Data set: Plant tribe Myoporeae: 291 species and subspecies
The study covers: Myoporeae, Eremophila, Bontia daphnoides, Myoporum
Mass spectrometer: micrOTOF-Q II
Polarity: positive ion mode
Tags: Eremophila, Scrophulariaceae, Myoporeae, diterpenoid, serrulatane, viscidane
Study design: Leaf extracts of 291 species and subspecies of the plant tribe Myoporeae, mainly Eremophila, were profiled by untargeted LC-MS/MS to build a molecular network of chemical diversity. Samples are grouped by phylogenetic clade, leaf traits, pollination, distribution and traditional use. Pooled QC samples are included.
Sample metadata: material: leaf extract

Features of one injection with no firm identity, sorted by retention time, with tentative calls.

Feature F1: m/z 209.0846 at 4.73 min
1) 95.013[999] C5H3O2+ (C6H10O2 lost)
2) 145.064[189] C10H9O+ (CH2O2 + H2O lost)
3) 117.070[135] C9H9+ (C2H4O4 lost)
4) 173.059[84] C11H9O2+ (2 H2O lost)
5) 91.054[55] C7H7+ (C4H6O4 lost)
6) 96.016[54]
7) 115.054[43] C9H7+ (C2H6O4 lost)
8) 119.085[33]
ID: Ion C11H13O4+, likely [M+H]+ of C11H12O4; structure open. (p = 0.86)

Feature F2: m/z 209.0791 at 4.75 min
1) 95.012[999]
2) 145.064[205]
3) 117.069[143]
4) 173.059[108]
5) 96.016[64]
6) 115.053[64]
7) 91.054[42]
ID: Not annotated.

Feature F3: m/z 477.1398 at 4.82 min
1) 163.038[999] C9H7O3+
2) 325.091[141] C15H17O8+ (C8H8O3 lost)
3) 164.042[102]
4) 153.055[50] C8H9O3+
5) 181.052[44]
6) 97.032[43]
7) 249.070[40]
8) 127.039[39]
9) 123.044[39]
10) 231.068[31]
11) 163.106[30]
ID: The ion is C23H25O11+. Class: Cinnamic acids and derivatives. A better scan would help confirm this. (p = 0.96)
